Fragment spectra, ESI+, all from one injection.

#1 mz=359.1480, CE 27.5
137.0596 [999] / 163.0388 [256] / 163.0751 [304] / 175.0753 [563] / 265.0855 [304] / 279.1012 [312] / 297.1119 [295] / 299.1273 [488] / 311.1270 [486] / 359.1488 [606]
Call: Neutral losses: C2H4O2 to 299.1273.

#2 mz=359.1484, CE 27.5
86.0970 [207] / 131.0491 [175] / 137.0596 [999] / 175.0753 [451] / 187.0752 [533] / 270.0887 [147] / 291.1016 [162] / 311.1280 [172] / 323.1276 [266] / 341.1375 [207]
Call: Neutral losses: 2 H2O to 323.1276. Low-mass fragments fit 86.0970 C5H12N+.

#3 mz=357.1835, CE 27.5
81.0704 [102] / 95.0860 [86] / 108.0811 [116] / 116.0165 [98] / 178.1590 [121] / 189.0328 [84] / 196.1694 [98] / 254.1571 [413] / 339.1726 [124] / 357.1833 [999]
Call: Tentative composition C17H29N2O4S+.
Fragment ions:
- m/z 81.0704 C6H9+
- m/z 95.0860 C7H11+
- m/z 108.0811 C7H10N+
- m/z 116.0165 C4H6NOS+
- m/z 178.1590 C12H20N+
- m/z 196.1694 C12H22NO+
- m/z 254.1571 C14H24NOS+
- m/z 357.1833 C17H29N2O4S+ (precursor)

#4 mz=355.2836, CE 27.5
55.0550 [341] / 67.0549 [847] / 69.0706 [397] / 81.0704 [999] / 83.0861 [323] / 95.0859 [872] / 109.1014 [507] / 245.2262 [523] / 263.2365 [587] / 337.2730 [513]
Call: Likely formula C21H38O4 ([M+H]+, ion C21H39O4+).
Fragment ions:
- m/z 55.0550 C4H7+
- m/z 67.0549 C5H7+
- m/z 69.0706 C5H9+
- m/z 81.0704 C6H9+
- m/z 83.0861 C6H11+
- m/z 95.0859 C7H11+
- m/z 109.1014 C8H13+
- m/z 245.2262 C18H29+
- m/z 263.2365 C18H31O+ (loss of C3H8O3)

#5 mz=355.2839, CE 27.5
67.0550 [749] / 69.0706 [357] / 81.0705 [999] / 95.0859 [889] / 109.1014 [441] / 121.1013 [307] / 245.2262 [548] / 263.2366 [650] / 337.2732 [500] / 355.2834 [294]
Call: Likely formula C21H38O4 ([M+H]+, ion C21H39O4+).
Fragment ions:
- m/z 67.0550 C5H7+
- m/z 69.0706 C5H9+
- m/z 81.0705 C6H9+
- m/z 95.0859 C7H11+
- m/z 109.1014 C8H13+
- m/z 121.1013 C9H13+
- m/z 245.2262 C18H29+
- m/z 263.2366 C18H31O+ (loss of C3H8O3)
- m/z 337.2732 C21H37O3+ (loss of H2O)
- m/z 355.2834 C21H39O4+ (precursor)

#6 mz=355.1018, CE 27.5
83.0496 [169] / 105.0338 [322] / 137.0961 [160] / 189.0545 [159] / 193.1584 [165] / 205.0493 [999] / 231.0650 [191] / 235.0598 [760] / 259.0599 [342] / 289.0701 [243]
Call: Tentatively Biflorin, Cc1cc(=O)c2c(O)c(C3OC(CO)C(O)C(O)C3O)c(O)cc2o1 (C16H18O9, [M+H]+).
Fragment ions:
- m/z 83.0496 C5H7O+
- m/z 105.0338 C7H5O+
- m/z 137.0961 C9H13O+
- m/z 189.0545 C11H9O3+
- m/z 205.0493 C11H9O4+
- m/z 231.0650 C13H11O4+
- m/z 235.0598 C12H11O5+
- m/z 259.0599 C14H11O5+ (loss of C2H8O4)
- m/z 289.0701 C15H13O6+ (loss of CH6O3)
Possible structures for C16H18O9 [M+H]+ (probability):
- Biflorin, Cc1cc(=O)c2c(O)c(C3OC(CO)C(O)C(O)C3O)c(O)cc2o1 (56%)
- Isobiflorin, Cc1cc(=O)c2c(O)cc(O)c(C3OC(CO)C(O)C(O)C3O)c2o1 (5%)
- none of these (39%)

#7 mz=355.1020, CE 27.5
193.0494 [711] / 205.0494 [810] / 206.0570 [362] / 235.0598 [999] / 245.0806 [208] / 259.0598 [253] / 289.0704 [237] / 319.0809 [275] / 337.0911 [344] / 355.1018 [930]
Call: [M+H]+ of C16H18O9; a weak lead is Biflorin, Cc1cc(=O)c2c(O)c(C3OC(CO)C(O)C(O)C3O)c(O)cc2o1 or something close to it.
Fragment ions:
- m/z 193.0494 C10H9O4+
- m/z 205.0494 C11H9O4+
- m/z 206.0570 C11H10O4+•
- m/z 235.0598 C12H11O5+
- m/z 245.0806 C14H13O4+
- m/z 259.0598 C14H11O5+ (loss of C2H8O4)
- m/z 289.0704 C15H13O6+ (loss of CH6O3)
- m/z 319.0809 C16H15O7+ (loss of 2 H2O)
- m/z 355.1018 C16H19O9+ (precursor)
Possible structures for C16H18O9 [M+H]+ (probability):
- Biflorin, Cc1cc(=O)c2c(O)c(C3OC(CO)C(O)C(O)C3O)c(O)cc2o1 (37%)
- Isobiflorin, Cc1cc(=O)c2c(O)cc(O)c(C3OC(CO)C(O)C(O)C3O)c2o1 (21%)
- none of these (42%)

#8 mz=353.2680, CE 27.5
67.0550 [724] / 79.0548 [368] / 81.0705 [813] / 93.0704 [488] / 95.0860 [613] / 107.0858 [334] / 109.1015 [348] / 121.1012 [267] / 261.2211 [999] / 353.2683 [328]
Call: Tentatively the lipid MG 18:3 (C21H36O4, [M+H]+).
Fragment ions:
- m/z 67.0550 C5H7+
- m/z 79.0548 C6H7+
- m/z 81.0705 C6H9+
- m/z 93.0704 C7H9+
- m/z 95.0860 C7H11+
- m/z 107.0858 C8H11+
- m/z 109.1015 C8H13+
- m/z 121.1012 C9H13+
- m/z 261.2211 C18H29O+ (loss of C3H8O3)
- m/z 353.2683 C21H37O4+ (precursor)

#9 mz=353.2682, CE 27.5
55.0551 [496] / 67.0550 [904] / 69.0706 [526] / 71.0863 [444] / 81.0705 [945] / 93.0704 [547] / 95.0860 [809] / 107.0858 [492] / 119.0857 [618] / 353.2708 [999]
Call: Tentatively the lipid MG 18:3 (C21H36O4, [M+H]+).
Fragment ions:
- m/z 55.0551 C4H7+
- m/z 67.0550 C5H7+
- m/z 69.0706 C5H9+
- m/z 71.0863 C5H11+
- m/z 81.0705 C6H9+
- m/z 93.0704 C7H9+
- m/z 95.0860 C7H11+
- m/z 107.0858 C8H11+
- m/z 119.0857 C9H11+
- m/z 353.2708 C21H37O4+ (precursor)

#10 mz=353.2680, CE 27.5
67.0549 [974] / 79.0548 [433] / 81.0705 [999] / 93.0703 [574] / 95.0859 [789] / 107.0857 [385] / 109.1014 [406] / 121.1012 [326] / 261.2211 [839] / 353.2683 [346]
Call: Tentatively the lipid MG 18:3 (C21H36O4, [M+H]+).
Fragment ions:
- m/z 67.0549 C5H7+
- m/z 79.0548 C6H7+
- m/z 81.0705 C6H9+
- m/z 93.0703 C7H9+
- m/z 95.0859 C7H11+
- m/z 107.0857 C8H11+
- m/z 109.1014 C8H13+
- m/z 121.1012 C9H13+
- m/z 261.2211 C18H29O+ (loss of C3H8O3)
- m/z 353.2683 C21H37O4+ (precursor)

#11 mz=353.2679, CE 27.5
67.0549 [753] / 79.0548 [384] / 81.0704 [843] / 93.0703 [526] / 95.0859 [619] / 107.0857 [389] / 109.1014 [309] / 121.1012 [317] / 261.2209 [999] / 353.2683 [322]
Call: Tentatively the lipid MG 18:3 (C21H36O4, [M+H]+).
Fragment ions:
- m/z 67.0549 C5H7+
- m/z 79.0548 C6H7+
- m/z 81.0704 C6H9+
- m/z 93.0703 C7H9+
- m/z 95.0859 C7H11+
- m/z 107.0857 C8H11+
- m/z 109.1014 C8H13+
- m/z 121.1012 C9H13+
- m/z 261.2209 C18H29O+ (loss of C3H8O3)
- m/z 353.2683 C21H37O4+ (precursor)

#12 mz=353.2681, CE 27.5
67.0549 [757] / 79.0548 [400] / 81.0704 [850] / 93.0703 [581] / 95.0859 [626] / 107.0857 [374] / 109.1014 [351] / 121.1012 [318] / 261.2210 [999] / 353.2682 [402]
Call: Tentatively the lipid MG 18:3 (C21H36O4, [M+H]+).
Fragment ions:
- m/z 67.0549 C5H7+
- m/z 79.0548 C6H7+
- m/z 81.0704 C6H9+
- m/z 93.0703 C7H9+
- m/z 95.0859 C7H11+
- m/z 107.0857 C8H11+
- m/z 109.1014 C8H13+
- m/z 121.1012 C9H13+
- m/z 261.2210 C18H29O+ (loss of C3H8O3)
- m/z 353.2682 C21H37O4+ (precursor)

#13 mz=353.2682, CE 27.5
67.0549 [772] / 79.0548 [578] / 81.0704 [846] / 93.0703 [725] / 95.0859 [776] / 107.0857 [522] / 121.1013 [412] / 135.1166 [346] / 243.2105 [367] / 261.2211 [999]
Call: Tentatively the lipid MG 18:3 (C21H36O4, [M+H]+).
Fragment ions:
- m/z 67.0549 C5H7+
- m/z 79.0548 C6H7+
- m/z 81.0704 C6H9+
- m/z 93.0703 C7H9+
- m/z 95.0859 C7H11+
- m/z 107.0857 C8H11+
- m/z 121.1013 C9H13+
- m/z 135.1166 C10H15+
- m/z 243.2105 C18H27+
- m/z 261.2211 C18H29O+ (loss of C3H8O3)

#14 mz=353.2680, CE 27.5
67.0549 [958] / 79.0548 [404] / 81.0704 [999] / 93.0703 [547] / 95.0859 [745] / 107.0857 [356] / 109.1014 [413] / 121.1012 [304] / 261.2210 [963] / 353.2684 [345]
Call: Tentatively the lipid MG 18:3 (C21H36O4, [M+H]+).
Fragment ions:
- m/z 67.0549 C5H7+
- m/z 79.0548 C6H7+
- m/z 81.0704 C6H9+
- m/z 93.0703 C7H9+
- m/z 95.0859 C7H11+
- m/z 107.0857 C8H11+
- m/z 109.1014 C8H13+
- m/z 121.1012 C9H13+
- m/z 261.2210 C18H29O+ (loss of C3H8O3)
- m/z 353.2684 C21H37O4+ (precursor)

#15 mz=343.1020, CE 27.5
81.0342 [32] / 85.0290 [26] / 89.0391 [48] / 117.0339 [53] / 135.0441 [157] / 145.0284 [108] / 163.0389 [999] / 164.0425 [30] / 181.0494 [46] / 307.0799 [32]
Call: [M+H]+ of C15H18O9; a weak lead is Caffeic acid hexoside, O=C(C=Cc1ccc(O)c(O)c1)OC1OC(CO)C(O)C(O)C1O or something close to it. Class: Cinnamic acids and derivatives.
Fragment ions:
- m/z 89.0391 C7H5+
- m/z 117.0339 C8H5O+
- m/z 135.0441 C8H7O2+
- m/z 145.0284 C9H5O2+
- m/z 163.0389 C9H7O3+
- m/z 181.0494 C9H9O4+
Possible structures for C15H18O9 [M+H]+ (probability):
- Caffeic acid hexoside, O=C(C=Cc1ccc(O)c(O)c1)OC1OC(CO)C(O)C(O)C1O (59%)
- Caffeic acid 3-glucoside, O=C(O)C=Cc1ccc(O)c(OC2OC(CO)C(O)C(O)C2O)c1 (4%)
- none of these (37%)

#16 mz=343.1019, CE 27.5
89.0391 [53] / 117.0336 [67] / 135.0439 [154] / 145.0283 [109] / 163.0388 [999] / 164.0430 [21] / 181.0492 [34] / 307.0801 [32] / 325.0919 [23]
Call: [M+H]+ of C15H18O9; a weak lead is Caffeic acid hexoside, O=C(C=Cc1ccc(O)c(O)c1)OC1OC(CO)C(O)C(O)C1O or something close to it. Class: Cinnamic acids and derivatives.
Fragment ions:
- m/z 89.0391 C7H5+
- m/z 117.0336 C8H5O+
- m/z 135.0439 C8H7O2+
- m/z 145.0283 C9H5O2+
- m/z 163.0388 C9H7O3+
Possible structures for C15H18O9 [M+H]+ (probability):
- Caffeic acid hexoside, O=C(C=Cc1ccc(O)c(O)c1)OC1OC(CO)C(O)C(O)C1O (60%)
- Caffeic acid 3-glucoside, O=C(O)C=Cc1ccc(O)c(OC2OC(CO)C(O)C(O)C2O)c1 (4%)
- none of these (36%)

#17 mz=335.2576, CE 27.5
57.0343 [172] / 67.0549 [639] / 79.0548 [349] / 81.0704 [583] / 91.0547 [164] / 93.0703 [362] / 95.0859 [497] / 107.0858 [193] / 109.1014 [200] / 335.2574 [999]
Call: Tentatively the lipid MG 18:3 (C21H36O4, [M+H-H2O]+).
Fragment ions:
- m/z 57.0343 C3H5O+
- m/z 67.0549 C5H7+
- m/z 79.0548 C6H7+
- m/z 81.0704 C6H9+
- m/z 91.0547 C7H7+
- m/z 93.0703 C7H9+
- m/z 95.0859 C7H11+
- m/z 107.0858 C8H11+
- m/z 109.1014 C8H13+
- m/z 335.2574 C21H35O3+ (precursor)

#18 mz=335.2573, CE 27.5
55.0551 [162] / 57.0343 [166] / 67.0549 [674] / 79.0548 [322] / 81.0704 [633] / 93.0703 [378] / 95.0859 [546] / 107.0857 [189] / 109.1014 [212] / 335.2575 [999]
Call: Tentatively the lipid MG 18:3 (C21H36O4, [M+H-H2O]+).
Fragment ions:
- m/z 55.0551 C4H7+
- m/z 57.0343 C3H5O+
- m/z 67.0549 C5H7+
- m/z 79.0548 C6H7+
- m/z 81.0704 C6H9+
- m/z 93.0703 C7H9+
- m/z 95.0859 C7H11+
- m/z 107.0857 C8H11+
- m/z 109.1014 C8H13+
- m/z 335.2575 C21H35O3+ (precursor)

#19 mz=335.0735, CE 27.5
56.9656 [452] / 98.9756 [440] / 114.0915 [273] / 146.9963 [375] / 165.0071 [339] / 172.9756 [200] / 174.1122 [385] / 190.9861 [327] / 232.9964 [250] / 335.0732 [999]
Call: Likely calcium adduct ion: CaC7H21NO11+.

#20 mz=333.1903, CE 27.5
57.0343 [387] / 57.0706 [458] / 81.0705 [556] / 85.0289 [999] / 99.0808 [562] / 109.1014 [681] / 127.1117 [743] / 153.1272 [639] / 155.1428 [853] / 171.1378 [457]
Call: Likely formula C16H28O7 ([M+H]+, ion C16H29O7+).
Fragment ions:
- m/z 57.0343 C3H5O+
- m/z 57.0706 C4H9+
- m/z 81.0705 C6H9+
- m/z 85.0289 C4H5O2+
- m/z 99.0808 C6H11O+
- m/z 109.1014 C8H13+
- m/z 127.1117 C8H15O+
- m/z 153.1272 C10H17O+
- m/z 155.1428 C10H19O+
- m/z 171.1378 C10H19O2+

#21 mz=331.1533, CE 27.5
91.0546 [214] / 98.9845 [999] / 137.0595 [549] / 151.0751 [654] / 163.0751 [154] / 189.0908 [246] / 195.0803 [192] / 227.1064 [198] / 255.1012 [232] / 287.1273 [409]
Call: The ion is C19H23O5+.
Fragment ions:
- m/z 91.0546 C7H7+
- m/z 137.0595 C8H9O2+
- m/z 151.0751 C9H11O2+
- m/z 163.0751 C10H11O2+
- m/z 189.0908 C12H13O2+
- m/z 195.0803 C14H11O+
- m/z 227.1064 C15H15O2+
- m/z 255.1012 C16H15O3+ (loss of C3H8O2)
- m/z 287.1273 C17H19O4+ (loss of C2H4O)
Possible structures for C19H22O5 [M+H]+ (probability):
- Tetrahydrosappanone A Trimethyl Ether, COc1ccc2c(c1)OCC(Cc1ccc(OC)c(OC)c1)C2O (8%)
- COc1cc(C2Cc3cc(CCCO)cc(OC)c3O2)ccc1O (in silico) (7%)
- Fragransol B, COc1cc(C2Oc3c(OC)cc(CCO)cc3C2C)ccc1O (4%)
- none of these (81%)

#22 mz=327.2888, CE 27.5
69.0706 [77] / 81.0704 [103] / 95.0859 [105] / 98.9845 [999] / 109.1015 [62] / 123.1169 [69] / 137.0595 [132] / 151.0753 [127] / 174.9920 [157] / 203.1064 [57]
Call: Likely formula C20H38O3 ([M+H]+, ion C20H39O3+). Much of the strong signal is not assigned to this ion.

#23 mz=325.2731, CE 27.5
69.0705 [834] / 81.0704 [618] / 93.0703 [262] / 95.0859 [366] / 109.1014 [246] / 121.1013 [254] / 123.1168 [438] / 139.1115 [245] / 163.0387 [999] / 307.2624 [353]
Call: Likely formula C20H36O3 ([M+H]+, ion C20H37O3+).
Fragment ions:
- m/z 69.0705 C5H9+
- m/z 81.0704 C6H9+
- m/z 93.0703 C7H9+
- m/z 95.0859 C7H11+
- m/z 109.1014 C8H13+
- m/z 121.1013 C9H13+
- m/z 123.1168 C9H15+
- m/z 139.1115 C9H15O+

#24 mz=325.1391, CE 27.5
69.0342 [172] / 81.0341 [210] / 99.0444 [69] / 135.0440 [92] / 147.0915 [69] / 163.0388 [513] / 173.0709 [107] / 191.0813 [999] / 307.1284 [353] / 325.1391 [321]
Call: Likely Quinoxalinedione + 2Methyl +, Cc1cc2[nH]c(=O)c(=O)n(CC(O)C(O)C(O)CO)c2cc1C (C15H20N2O6, [M+H]+). Class: Diazanaphthalenes.
Fragment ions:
- m/z 69.0342 C4H5O+
- m/z 81.0341 C5H5O+
- m/z 99.0444 C5H7O2+
- m/z 135.0440 C8H7O2+
- m/z 147.0915 C9H11N2+
- m/z 163.0388 C9H7O3+
- m/z 173.0709 C10H9N2O+
- m/z 191.0813 C10H11N2O2+ (*n1c(=O)c(=O)[nH]c2cc(C)c(C)cc21)
- m/z 307.1284 C15H19N2O5+ (loss of H2O)
- m/z 325.1391 C15H21N2O6+ (precursor)
Possible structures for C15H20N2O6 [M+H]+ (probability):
- Quinoxalinedione + 2Methyl +, Cc1cc2[nH]c(=O)c(=O)n(CC(O)C(O)C(O)CO)c2cc1C (75%)
- none of these (25%)

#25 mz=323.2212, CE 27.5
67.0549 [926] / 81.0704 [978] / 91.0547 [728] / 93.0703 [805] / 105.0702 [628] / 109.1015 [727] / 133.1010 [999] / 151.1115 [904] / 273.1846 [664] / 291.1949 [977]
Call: Tentatively the lipid FA 18:4;O2 methyl ester (C19H30O4, [M+H]+).
Fragment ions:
- m/z 67.0549 C5H7+
- m/z 81.0704 C6H9+
- m/z 91.0547 C7H7+
- m/z 93.0703 C7H9+
- m/z 105.0702 C8H9+
- m/z 109.1015 C8H13+
- m/z 133.1010 C10H13+
- m/z 151.1115 C10H15O+
- m/z 273.1846 C18H25O2+ (loss of CH6O2)
- m/z 291.1949 C18H27O3+ (loss of CH4O)

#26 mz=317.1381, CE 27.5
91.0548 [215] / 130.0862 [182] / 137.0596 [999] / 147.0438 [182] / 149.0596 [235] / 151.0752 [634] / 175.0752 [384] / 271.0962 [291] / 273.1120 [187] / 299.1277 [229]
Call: Neutral losses: H2O to 299.1277, C2H6O to 271.0962. Low-mass fragments fit 130.0862 C6H12NO2+, 91.0548 C7H7+.

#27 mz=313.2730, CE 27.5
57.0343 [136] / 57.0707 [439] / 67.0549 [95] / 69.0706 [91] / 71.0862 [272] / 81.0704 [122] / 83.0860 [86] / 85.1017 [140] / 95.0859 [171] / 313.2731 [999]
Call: Probably MG 16:0, C19H38O4, as [M+H-H2O]+.
Fragment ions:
- m/z 57.0343 C3H5O+
- m/z 57.0707 C4H9+
- m/z 67.0549 C5H7+
- m/z 69.0706 C5H9+
- m/z 71.0862 C5H11+
- m/z 81.0704 C6H9+
- m/z 83.0860 C6H11+
- m/z 85.1017 C6H13+
- m/z 95.0859 C7H11+
- m/z 313.2731 C19H37O3+ (precursor)

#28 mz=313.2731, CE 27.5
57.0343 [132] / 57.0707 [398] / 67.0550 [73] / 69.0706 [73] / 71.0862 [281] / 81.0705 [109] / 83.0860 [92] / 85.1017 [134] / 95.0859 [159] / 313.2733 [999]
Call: Probably MG 16:0, C19H38O4, as [M+H-H2O]+.
Fragment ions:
- m/z 57.0343 C3H5O+
- m/z 57.0707 C4H9+
- m/z 67.0550 C5H7+
- m/z 69.0706 C5H9+
- m/z 71.0862 C5H11+
- m/z 81.0705 C6H9+
- m/z 83.0860 C6H11+
- m/z 85.1017 C6H13+
- m/z 95.0859 C7H11+
- m/z 313.2733 C19H37O3+ (precursor)

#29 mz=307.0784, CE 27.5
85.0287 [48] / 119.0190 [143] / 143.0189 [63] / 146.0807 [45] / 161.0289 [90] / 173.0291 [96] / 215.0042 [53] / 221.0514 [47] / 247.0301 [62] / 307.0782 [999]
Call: Low-mass fragments fit 85.0287 C4H5O2+.

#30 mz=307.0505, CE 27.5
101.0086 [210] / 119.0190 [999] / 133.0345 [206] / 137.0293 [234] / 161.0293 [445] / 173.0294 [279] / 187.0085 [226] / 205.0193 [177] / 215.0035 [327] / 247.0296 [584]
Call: Neutral losses: C2H4O2 to 247.0296.

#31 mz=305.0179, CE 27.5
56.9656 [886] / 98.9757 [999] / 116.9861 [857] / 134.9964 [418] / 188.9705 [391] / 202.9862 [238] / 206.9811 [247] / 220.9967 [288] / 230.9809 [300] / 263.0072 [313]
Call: Likely calcium adduct ion: CaC9H13O9+.

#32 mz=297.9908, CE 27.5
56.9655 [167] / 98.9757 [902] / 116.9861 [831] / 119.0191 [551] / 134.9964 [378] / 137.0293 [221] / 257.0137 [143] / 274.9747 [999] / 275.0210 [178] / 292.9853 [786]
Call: Reads as inorganic or metal-containing ion.

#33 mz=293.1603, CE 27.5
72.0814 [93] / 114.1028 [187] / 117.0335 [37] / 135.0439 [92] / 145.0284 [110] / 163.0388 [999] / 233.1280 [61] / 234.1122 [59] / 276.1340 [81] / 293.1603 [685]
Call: Tentatively Caffeoylagmatine, NC(N)=NCCCCNC(=O)C=Cc1ccc(O)c(O)c1 (C14H20N4O3, [M+H]+). Class: Cinnamic acids and derivatives.
Fragment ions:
- m/z 72.0814 C4H10N+
- m/z 114.1028 C5H12N3+
- m/z 135.0439 C8H7O2+
- m/z 145.0284 C9H5O2+
- m/z 163.0388 C9H7O3+
- m/z 233.1280 C13H17N2O2+ (loss of CH4N2O)
- m/z 234.1122 C13H16NO3+ (loss of CH5N3)
- m/z 276.1340 C14H18N3O3+ (loss of NH3)
- m/z 293.1603 C14H21N4O3+ (precursor)
Possible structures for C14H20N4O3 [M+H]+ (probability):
- Caffeoylagmatine, NC(N)=NCCCCNC(=O)C=Cc1ccc(O)c(O)c1 (54%)
- NCCCCN=C(N)NC(=O)C=Cc1ccc(O)c(O)c1 (4%)
- none of these (42%)

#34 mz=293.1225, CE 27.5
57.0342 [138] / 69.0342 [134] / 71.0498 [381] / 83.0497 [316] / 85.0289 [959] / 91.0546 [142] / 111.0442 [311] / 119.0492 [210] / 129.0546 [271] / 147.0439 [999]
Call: Low-mass fragments fit 129.0546 C6H9O3+, 111.0442 C6H7O2+, 91.0546 C7H7+, 85.0289 C4H5O2+, 83.0497 C5H7O+.

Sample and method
Organism listed for the study: Ziziphus jujuba
Instrument: Q Exactive
Project: Reference metabolome of Ziziphus jujuba, several tissues, redundant spectra removed
